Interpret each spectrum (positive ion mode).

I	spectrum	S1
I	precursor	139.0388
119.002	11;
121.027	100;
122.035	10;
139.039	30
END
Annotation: Precursor loses H2O to 121.027. Likely formula C7H6O3 ([M+H]+, ion C7H7O3+). RT = 2.8 min.
Chance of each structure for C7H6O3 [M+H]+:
- Salicylic acid, O=C(O)c1ccccc1O: 0.36
- 3-(furan-2-yl)prop-2-enoic acid, O=C(O)C=Cc1ccco1: 0.03
- none of these: 0.61

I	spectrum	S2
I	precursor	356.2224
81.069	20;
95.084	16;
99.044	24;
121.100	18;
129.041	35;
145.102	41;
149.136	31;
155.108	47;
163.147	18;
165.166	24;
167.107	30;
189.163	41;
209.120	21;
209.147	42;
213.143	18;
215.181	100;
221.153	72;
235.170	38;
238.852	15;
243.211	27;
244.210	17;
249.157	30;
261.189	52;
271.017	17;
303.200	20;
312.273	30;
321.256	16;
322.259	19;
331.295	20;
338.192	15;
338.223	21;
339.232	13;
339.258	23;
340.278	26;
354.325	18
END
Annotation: Tentative composition C22H30NO3+. RT = 4.1 min

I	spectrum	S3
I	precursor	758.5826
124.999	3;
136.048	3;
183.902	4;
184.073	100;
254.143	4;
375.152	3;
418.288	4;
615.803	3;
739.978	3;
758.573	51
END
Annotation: Tentatively the lipid SM 36:4;O3 (C41H77N2O7P, [M+NH4]+). RT = 4.5 min

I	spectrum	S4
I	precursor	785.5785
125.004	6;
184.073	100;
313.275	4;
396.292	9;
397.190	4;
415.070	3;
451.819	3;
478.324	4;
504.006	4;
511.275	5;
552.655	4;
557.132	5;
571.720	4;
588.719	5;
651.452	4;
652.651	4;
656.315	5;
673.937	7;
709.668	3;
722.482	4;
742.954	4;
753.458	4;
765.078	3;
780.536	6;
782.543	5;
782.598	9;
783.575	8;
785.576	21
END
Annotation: Tentative composition C43H82N2O8P+. RT = 4.6 min

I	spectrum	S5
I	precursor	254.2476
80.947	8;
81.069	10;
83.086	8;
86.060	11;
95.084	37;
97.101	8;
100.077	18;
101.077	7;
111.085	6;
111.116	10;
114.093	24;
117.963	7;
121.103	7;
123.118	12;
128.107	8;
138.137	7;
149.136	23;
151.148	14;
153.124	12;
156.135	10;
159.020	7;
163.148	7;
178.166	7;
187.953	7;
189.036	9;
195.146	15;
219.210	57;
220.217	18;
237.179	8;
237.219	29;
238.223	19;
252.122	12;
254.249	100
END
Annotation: Precursor loses NH3 to 237.219, H2O + NH3 to 219.210. Likely the lipid FA 16:1 amide (C16H31NO, [M+H]+). RT = 4.8 min

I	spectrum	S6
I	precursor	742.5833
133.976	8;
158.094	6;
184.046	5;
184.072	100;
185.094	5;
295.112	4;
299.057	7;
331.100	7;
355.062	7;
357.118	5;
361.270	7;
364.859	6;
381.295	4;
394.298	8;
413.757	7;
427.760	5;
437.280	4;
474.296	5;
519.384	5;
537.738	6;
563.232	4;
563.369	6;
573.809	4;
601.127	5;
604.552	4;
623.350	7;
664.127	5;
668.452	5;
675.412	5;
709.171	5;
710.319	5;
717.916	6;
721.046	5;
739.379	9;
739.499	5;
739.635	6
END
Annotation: Likely formula C42H80NO7P ([M+H]+, ion C42H81NO7P+). A better scan would help confirm this. RT = 5.8 min

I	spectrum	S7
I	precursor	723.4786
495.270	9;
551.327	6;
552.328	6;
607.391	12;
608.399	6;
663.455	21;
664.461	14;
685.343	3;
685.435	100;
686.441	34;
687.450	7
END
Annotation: Precursor loses C2H4O2 to 663.455. Candidate ion formulas, none certain: C51H63O3+ (score 0.17, explains 75%). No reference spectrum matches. RT = 6.5 min

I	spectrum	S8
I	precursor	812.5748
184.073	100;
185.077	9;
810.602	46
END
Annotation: Likely formula C45H82NO9P ([M+H]+, ion C45H83NO9P+). RT = 6.5 min

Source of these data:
Organism: Homo sapiens
Mass spectrometer: maXis
Preparation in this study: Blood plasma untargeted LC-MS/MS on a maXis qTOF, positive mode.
Time: 000 min after dosing
Clinical group: after antibiotics
Material: blood plasma
Method: LC-MS/MS positive mode maXis
Treatment: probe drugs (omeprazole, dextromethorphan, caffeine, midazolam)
Study: INN - Drug Metabolism Blood
Keywords: blood, human, mass spectrometry, metabolomics, untargeted, drug metabolism
